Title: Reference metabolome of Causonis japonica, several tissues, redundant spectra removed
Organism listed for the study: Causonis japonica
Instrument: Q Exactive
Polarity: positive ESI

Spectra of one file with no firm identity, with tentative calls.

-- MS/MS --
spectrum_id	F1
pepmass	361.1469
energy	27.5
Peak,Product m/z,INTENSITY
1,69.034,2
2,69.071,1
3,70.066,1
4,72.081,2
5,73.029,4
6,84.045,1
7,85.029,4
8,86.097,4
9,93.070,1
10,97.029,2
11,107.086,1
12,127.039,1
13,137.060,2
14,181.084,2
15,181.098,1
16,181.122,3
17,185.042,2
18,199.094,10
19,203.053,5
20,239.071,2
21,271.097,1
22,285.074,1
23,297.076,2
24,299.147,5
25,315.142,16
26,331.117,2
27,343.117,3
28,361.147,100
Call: Precursor loses CH2O2 to 315.142, C6H10O5 to 199.094, C6H12O6 to 181.084. By mass alone: 127.039 C6H7O3+, 107.086 C8H11+, 97.029 C5H5O2+, 93.070 C7H9+, 86.097 C5H12N+, 85.029 C4H5O2+, 84.045 C4H6NO+, 73.029 C3H5O2+, 72.081 C4H10N+, 69.071 C5H9+, 69.034 C4H5O+. Often a marker: 86.097 (leucine or isoleucine immonium); isomers are possible.

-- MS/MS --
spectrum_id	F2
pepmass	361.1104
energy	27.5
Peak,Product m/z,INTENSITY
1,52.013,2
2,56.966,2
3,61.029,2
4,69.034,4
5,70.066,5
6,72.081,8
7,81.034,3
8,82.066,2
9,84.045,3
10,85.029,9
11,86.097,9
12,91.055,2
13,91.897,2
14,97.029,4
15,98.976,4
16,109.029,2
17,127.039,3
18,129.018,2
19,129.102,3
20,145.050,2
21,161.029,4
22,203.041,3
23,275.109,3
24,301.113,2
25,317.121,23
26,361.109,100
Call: Precursor loses CO2 to 317.121, C3H2O3 to 275.109. By mass alone: 129.102 C6H13N2O+, 127.039 C6H7O3+, 109.029 C6H5O2+, 97.029 C5H5O2+, 91.055 C7H7+, 86.097 C5H12N+, 85.029 C4H5O2+, 84.045 C4H6NO+, 82.066 C5H8N+, 81.034 C5H5O+, 72.081 C4H10N+, 70.066 C4H8N+, 69.034 C4H5O+. Often a marker: 86.097 (leucine or isoleucine immonium), 70.066 (proline immonium); isomers are possible.

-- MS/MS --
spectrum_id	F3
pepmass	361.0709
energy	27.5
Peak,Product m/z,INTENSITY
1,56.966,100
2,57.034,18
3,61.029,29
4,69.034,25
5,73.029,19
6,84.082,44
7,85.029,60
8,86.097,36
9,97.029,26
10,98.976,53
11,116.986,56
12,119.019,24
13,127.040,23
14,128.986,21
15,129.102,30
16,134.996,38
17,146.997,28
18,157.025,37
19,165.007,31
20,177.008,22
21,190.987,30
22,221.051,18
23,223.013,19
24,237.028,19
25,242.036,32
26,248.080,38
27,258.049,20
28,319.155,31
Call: By mass alone: 129.102 C6H13N2O+, 127.040 C6H7O3+, 97.029 C5H5O2+, 86.097 C5H12N+, 85.029 C4H5O2+, 84.082 C5H10N+, 73.029 C3H5O2+, 61.029 C2H5O2+, 57.034 C3H5O+. Often a marker: 86.097 (leucine or isoleucine immonium), 84.082 (lysine or pipecolate immonium); isomers are possible.

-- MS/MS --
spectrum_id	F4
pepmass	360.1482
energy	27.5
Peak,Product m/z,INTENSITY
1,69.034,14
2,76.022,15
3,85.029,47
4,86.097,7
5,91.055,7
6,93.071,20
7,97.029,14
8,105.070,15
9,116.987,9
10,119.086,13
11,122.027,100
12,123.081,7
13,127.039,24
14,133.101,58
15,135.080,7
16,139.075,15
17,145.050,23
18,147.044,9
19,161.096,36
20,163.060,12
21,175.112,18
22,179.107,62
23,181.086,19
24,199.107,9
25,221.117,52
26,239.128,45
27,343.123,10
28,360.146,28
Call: Ion C16H26NO6S+, likely [M+H]+ of C16H25NO6S; structure open. Class: Carboxylic acids and derivatives. Estimated probability 0.74.
Peak assignments: 360.146 = C16H26NO6S+ precursor; 343.123 = C16H23O6S+; 239.128 = C13H19O4+; 221.117 = C13H17O3+; 181.086 = C10H13O3+; 179.107 = C11H15O2+; 175.112 = C12H15O+; 163.060 = C6H11O5+; 161.096 = C11H13O+; 147.044 = C9H7O2+; 145.050 = C6H9O4+; 139.075 = C8H11O2+; 135.080 = C9H11O+; 133.101 = C10H13+; 127.039 = C6H7O3+; 123.081 = C8H11O+; 122.027 = C3H8NO2S+; 119.086 = C9H11+; 105.070 = C8H9+; 97.029 = C5H5O2+; 93.071 = C7H9+; 91.055 = C7H7+; 86.097 = C5H12N+; 85.029 = C4H5O2+; 76.022 = C2H6NS+; 69.034 = C4H5O+

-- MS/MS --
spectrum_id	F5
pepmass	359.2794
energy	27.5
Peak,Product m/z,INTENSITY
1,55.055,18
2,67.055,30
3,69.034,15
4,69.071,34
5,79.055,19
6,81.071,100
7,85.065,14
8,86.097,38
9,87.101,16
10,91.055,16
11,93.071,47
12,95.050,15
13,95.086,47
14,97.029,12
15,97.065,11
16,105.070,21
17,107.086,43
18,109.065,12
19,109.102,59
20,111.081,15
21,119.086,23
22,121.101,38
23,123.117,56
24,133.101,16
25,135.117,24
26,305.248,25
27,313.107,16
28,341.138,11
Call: Precursor loses 3 H2O to 305.248. By mass alone: 135.117 C10H15+, 133.101 C10H13+, 123.117 C9H15+, 121.101 C9H13+, 119.086 C9H11+, 111.081 C7H11O+, 109.102 C8H13+, 109.065 C7H9O+, 107.086 C8H11+, 105.070 C8H9+, 97.065 C6H9O+, 97.029 C5H5O2+, 95.086 C7H11+, 95.050 C6H7O+, 93.071 C7H9+, 91.055 C7H7+, 86.097 C5H12N+, 85.065 C5H9O+, 81.071 C6H9+, 79.055 C6H7+, 69.034 C4H5O+. Often a marker: 91.055 (benzyl or tropylium), 86.097 (leucine or isoleucine immonium); isomers are possible.

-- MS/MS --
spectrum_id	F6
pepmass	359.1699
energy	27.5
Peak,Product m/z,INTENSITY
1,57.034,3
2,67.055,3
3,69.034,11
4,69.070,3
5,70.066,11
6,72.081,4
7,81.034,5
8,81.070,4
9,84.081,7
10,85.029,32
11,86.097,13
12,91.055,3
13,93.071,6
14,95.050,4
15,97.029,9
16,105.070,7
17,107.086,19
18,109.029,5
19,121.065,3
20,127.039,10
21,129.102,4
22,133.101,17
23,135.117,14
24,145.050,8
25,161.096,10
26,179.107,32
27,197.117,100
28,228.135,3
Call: Precursor loses C6H10O5 to 197.117, C6H12O6 to 179.107. By mass alone: 145.050 C6H9O4+, 135.117 C10H15+, 133.101 C10H13+, 127.039 C6H7O3+, 109.029 C6H5O2+, 107.086 C8H11+, 105.070 C8H9+, 97.029 C5H5O2+, 93.071 C7H9+, 86.097 C5H12N+, 85.029 C4H5O2+, 84.081 C5H10N+, 70.066 C4H8N+, 69.034 C4H5O+.

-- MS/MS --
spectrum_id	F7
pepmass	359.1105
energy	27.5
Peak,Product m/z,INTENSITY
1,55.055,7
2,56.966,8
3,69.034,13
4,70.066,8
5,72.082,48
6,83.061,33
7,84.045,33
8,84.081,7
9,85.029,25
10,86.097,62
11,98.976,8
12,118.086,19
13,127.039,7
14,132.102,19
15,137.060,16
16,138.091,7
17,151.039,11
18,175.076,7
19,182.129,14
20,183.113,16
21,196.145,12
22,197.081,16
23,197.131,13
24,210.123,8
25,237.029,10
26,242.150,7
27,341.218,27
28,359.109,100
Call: By mass alone: 132.102 C6H14NO2+, 127.039 C6H7O3+, 118.086 C5H12NO2+, 86.097 C5H12N+, 85.029 C4H5O2+, 84.081 C5H10N+, 84.045 C4H6NO+, 83.061 C4H7N2+, 72.082 C4H10N+, 70.066 C4H8N+, 55.055 C4H7+. Often a marker: 86.097 (leucine or isoleucine immonium), 84.045 (glutamate or glutamine fragment); isomers are possible.

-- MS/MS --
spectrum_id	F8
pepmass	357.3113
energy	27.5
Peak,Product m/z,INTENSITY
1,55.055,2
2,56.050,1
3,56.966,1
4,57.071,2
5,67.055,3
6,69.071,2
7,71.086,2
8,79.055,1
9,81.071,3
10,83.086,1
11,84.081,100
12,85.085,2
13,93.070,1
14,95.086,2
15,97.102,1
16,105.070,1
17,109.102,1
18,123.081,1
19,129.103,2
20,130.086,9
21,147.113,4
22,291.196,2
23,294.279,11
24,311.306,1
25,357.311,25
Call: Ion C20H41N2O3+, likely [M+H]+ of C20H40N2O3; structure open. Class: Carboxylic acids and derivatives. Estimated probability 0.98.
Peak assignments: 357.311 = C20H41N2O3+ precursor; 294.279 = C19H36NO+; 130.086 = C6H12NO2+; 84.081 = C5H10N+
Structure candidates for C20H40N2O3 [M+H]+, most likely first: N6-myristoyl lysine, CCCCCCCCCCCCCC(=O)NCCCCC(N)C(=O)O 13%; Lys-C14:0, CCCCCCCCCCCCCC(=O)NC(CCCCN)C(=O)O 13%; something else 74%

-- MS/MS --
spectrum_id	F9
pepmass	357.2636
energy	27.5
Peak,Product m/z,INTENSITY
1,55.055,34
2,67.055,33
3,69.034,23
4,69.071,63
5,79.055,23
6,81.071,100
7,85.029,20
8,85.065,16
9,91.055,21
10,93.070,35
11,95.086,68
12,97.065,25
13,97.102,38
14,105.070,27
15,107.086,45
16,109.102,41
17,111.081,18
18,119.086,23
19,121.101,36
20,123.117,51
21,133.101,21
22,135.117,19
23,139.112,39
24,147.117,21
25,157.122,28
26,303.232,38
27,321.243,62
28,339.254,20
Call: Ion C20H37O5+, likely [M+H]+ of C20H36O5; structure open. Estimated probability 0.75.
Peak assignments: 339.254 = C20H35O4+; 321.243 = C20H33O3+; 303.232 = C20H31O2+; 157.122 = C9H17O2+; 147.117 = C11H15+; 139.112 = C9H15O+; 135.117 = C10H15+; 133.101 = C10H13+; 123.117 = C9H15+; 121.101 = C9H13+; 119.086 = C9H11+; 111.081 = C7H11O+; 109.102 = C8H13+; 107.086 = C8H11+; 105.070 = C8H9+; 97.102 = C7H13+; 97.065 = C6H9O+; 95.086 = C7H11+; 93.070 = C7H9+; 91.055 = C7H7+; 85.065 = C5H9O+; 85.029 = C4H5O2+; 81.071 = C6H9+; 79.055 = C6H7+; 69.071 = C5H9+; 69.034 = C4H5O+; 67.055 = C5H7+; 55.055 = C4H7+

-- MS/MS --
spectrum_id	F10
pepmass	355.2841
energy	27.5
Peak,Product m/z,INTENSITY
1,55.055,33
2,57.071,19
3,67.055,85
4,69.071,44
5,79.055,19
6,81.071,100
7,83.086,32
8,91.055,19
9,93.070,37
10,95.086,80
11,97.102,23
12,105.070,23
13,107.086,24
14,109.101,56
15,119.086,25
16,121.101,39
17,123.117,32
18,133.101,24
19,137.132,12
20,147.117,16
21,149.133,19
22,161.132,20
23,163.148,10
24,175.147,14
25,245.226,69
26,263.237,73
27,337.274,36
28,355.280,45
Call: Ion C21H39O4+, likely [M+H]+ of C21H38O4; structure open. Estimated probability 0.96.
Peak assignments: 337.274 = C21H37O3+; 263.237 = C18H31O+; 245.226 = C18H29+; 163.148 = C12H19+; 161.132 = C12H17+; 149.133 = C11H17+; 147.117 = C11H15+; 137.132 = C10H17+; 133.101 = C10H13+; 123.117 = C9H15+; 121.101 = C9H13+; 119.086 = C9H11+; 109.101 = C8H13+; 107.086 = C8H11+; 105.070 = C8H9+; 97.102 = C7H13+; 95.086 = C7H11+; 93.070 = C7H9+; 91.055 = C7H7+; 83.086 = C6H11+; 81.071 = C6H9+; 79.055 = C6H7+; 69.071 = C5H9+; 67.055 = C5H7+; 57.071 = C4H9+; 55.055 = C4H7+

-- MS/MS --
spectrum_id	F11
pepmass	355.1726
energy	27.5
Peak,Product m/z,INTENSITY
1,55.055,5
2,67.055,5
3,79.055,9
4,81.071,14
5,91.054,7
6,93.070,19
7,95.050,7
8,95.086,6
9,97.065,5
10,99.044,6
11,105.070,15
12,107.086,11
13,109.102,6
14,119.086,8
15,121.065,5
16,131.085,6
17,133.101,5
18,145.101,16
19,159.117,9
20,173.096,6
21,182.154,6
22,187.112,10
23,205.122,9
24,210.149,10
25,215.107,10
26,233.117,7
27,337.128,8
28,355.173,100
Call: By mass alone: 159.117 C12H15+, 145.101 C11H13+, 133.101 C10H13+, 131.085 C10H11+, 121.065 C8H9O+, 119.086 C9H11+, 109.102 C8H13+, 107.086 C8H11+, 105.070 C8H9+, 99.044 C5H7O2+, 97.065 C6H9O+, 95.086 C7H11+, 95.050 C6H7O+, 93.070 C7H9+, 91.054 C7H7+, 81.071 C6H9+, 79.055 C6H7+, 67.055 C5H7+. Often a marker: 91.054 (benzyl or tropylium); isomers are possible.

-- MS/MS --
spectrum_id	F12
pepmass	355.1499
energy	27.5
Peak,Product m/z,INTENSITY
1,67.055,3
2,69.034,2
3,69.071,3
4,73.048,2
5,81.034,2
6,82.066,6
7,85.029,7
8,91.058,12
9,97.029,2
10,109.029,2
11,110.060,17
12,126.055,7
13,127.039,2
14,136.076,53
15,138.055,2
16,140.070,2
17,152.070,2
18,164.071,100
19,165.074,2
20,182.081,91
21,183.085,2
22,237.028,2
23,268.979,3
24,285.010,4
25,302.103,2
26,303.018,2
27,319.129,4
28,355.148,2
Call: Tentative formulas, best first: C16H23N2O7+ (84% of fragment height). If right, neutral C16H22N2O7, [M+H]+. Under C16H23N2O7+: main product ions: 319.129 C16H19N2O5+, 182.081 C9H12NO3+, 164.071 C9H10NO2+, 136.076 C8H10NO+, 126.055 C6H8NO2+, 110.060 C6H8NO+, 85.029 C4H5O2+, 82.066 C5H8N+.

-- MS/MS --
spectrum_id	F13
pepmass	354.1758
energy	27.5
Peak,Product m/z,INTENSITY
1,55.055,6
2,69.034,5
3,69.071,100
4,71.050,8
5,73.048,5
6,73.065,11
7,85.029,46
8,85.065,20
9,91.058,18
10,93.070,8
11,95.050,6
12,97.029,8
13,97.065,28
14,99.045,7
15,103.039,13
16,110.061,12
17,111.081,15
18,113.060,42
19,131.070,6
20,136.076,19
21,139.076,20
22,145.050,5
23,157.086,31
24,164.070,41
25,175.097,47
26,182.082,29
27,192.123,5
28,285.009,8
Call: Best ion formula, uncertain: C14H28NO9+. Estimated probability 0.83.
Peak assignments: 192.123 = C8H18NO4+; 182.082 = C9H12NO3+; 175.097 = C8H15O4+; 164.070 = C9H10NO2+; 157.086 = C8H13O3+; 145.050 = C6H9O4+; 139.076 = C8H11O2+; 131.070 = C6H11O3+; 113.060 = C6H9O2+; 111.081 = C7H11O+; 103.039 = C4H7O3+; 99.045 = C5H7O2+; 97.065 = C6H9O+; 97.029 = C5H5O2+; 95.050 = C6H7O+; 93.070 = C7H9+; 85.065 = C5H9O+; 85.029 = C4H5O2+; 73.065 = C4H9O+; 71.050 = C4H7O+; 69.071 = C5H9+; 69.034 = C4H5O+; 55.055 = C4H7+

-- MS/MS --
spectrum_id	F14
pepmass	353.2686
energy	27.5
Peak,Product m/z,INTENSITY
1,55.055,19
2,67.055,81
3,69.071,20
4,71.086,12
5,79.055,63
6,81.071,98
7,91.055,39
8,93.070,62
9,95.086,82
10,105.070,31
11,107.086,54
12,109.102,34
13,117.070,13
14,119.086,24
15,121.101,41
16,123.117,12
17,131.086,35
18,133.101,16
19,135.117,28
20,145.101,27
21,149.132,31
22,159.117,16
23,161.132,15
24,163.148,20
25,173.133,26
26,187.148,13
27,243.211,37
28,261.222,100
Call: Tentatively the lipid MG 18:3 (C21H36O4, [M+H]+). Estimated probability 0.57.
Peak assignments: 261.222 = C18H29O+; 243.211 = C18H27+; 187.148 = C14H19+; 173.133 = C13H17+; 163.148 = C12H19+; 161.132 = C12H17+; 159.117 = C12H15+; 149.132 = C11H17+; 145.101 = C11H13+; 135.117 = C10H15+; 133.101 = C10H13+; 131.086 = C10H11+; 123.117 = C9H15+; 121.101 = C9H13+; 119.086 = C9H11+; 117.070 = C9H9+; 109.102 = C8H13+; 107.086 = C8H11+; 105.070 = C8H9+; 95.086 = C7H11+; 93.070 = C7H9+; 91.055 = C7H7+; 81.071 = C6H9+; 79.055 = C6H7+; 71.086 = C5H11+; 69.071 = C5H9+; 67.055 = C5H7+; 55.055 = C4H7+

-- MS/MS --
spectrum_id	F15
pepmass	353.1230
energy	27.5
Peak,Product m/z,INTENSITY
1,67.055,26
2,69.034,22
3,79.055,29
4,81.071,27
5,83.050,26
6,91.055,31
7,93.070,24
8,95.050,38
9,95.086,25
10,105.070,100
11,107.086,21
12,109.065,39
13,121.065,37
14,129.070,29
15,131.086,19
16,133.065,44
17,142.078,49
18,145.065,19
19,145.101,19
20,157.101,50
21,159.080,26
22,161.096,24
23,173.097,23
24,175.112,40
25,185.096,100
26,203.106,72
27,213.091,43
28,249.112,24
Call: By mass alone: 157.101 C12H13+, 145.101 C11H13+, 131.086 C10H11+, 129.070 C10H9+, 121.065 C8H9O+, 109.065 C7H9O+, 107.086 C8H11+, 105.070 C8H9+, 95.086 C7H11+, 95.050 C6H7O+, 93.070 C7H9+, 91.055 C7H7+, 83.050 C5H7O+, 81.071 C6H9+, 79.055 C6H7+, 69.034 C4H5O+, 67.055 C5H7+. Often a marker: 91.055 (benzyl or tropylium); isomers are possible.

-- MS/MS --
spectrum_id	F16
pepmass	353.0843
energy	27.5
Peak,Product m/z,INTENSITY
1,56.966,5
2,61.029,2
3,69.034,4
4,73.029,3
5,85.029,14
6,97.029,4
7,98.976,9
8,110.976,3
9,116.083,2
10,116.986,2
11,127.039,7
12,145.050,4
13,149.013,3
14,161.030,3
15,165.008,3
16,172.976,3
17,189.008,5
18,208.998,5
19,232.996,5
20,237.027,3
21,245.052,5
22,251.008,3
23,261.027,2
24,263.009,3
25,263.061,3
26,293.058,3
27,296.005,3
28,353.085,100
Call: By mass alone: 127.039 C6H7O3+, 97.029 C5H5O2+, 85.029 C4H5O2+, 73.029 C3H5O2+, 69.034 C4H5O+.

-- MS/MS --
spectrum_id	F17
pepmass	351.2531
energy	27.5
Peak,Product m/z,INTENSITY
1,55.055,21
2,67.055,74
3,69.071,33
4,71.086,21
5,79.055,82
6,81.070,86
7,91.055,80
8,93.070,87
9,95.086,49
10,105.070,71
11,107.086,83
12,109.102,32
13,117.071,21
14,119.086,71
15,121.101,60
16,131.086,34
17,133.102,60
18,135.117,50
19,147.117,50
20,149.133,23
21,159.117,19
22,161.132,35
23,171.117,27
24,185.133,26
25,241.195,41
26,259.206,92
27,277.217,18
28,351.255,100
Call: Ion C21H35O4+, likely [M+H]+ of C21H34O4; structure open. Estimated probability 0.93.
Peak assignments: 351.255 = C21H35O4+ precursor; 277.217 = C18H29O2+; 259.206 = C18H27O+; 241.195 = C18H25+; 185.133 = C14H17+; 171.117 = C13H15+; 161.132 = C12H17+; 159.117 = C12H15+; 149.133 = C11H17+; 147.117 = C11H15+; 135.117 = C10H15+; 133.102 = C10H13+; 131.086 = C10H11+; 121.101 = C9H13+; 119.086 = C9H11+; 117.071 = C9H9+; 109.102 = C8H13+; 107.086 = C8H11+; 105.070 = C8H9+; 95.086 = C7H11+; 93.070 = C7H9+; 91.055 = C7H7+; 81.070 = C6H9+; 79.055 = C6H7+; 71.086 = C5H11+; 69.071 = C5H9+; 67.055 = C5H7+; 55.055 = C4H7+

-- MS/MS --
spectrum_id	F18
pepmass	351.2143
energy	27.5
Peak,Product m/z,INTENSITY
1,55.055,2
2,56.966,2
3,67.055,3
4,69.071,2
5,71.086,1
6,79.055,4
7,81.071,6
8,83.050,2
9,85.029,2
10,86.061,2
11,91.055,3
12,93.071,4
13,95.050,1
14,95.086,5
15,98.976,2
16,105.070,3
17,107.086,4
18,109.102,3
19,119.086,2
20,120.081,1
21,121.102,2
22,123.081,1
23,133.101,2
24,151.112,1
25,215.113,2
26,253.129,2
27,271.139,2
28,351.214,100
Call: By mass alone: 151.112 C10H15O+, 133.101 C10H13+, 123.081 C8H11O+, 121.102 C9H13+, 120.081 C8H10N+, 119.086 C9H11+, 109.102 C8H13+, 107.086 C8H11+, 105.070 C8H9+, 95.086 C7H11+, 95.050 C6H7O+, 93.071 C7H9+, 91.055 C7H7+, 86.061 C4H8NO+, 85.029 C4H5O2+, 83.050 C5H7O+, 81.071 C6H9+, 79.055 C6H7+, 71.086 C5H11+. Often a marker: 120.081 (phenylalanine immonium), 91.055 (benzyl or tropylium); isomers are possible.

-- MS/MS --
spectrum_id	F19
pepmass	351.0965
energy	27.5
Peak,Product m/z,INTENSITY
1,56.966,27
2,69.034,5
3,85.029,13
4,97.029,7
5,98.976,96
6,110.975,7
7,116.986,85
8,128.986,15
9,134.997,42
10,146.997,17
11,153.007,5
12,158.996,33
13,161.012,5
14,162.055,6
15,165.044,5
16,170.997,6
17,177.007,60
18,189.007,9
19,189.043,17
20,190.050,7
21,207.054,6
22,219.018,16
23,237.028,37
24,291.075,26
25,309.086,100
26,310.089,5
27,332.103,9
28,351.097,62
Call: Reads as calcium adduct ion (CaC12H23O9+). Estimated probability 0.72.
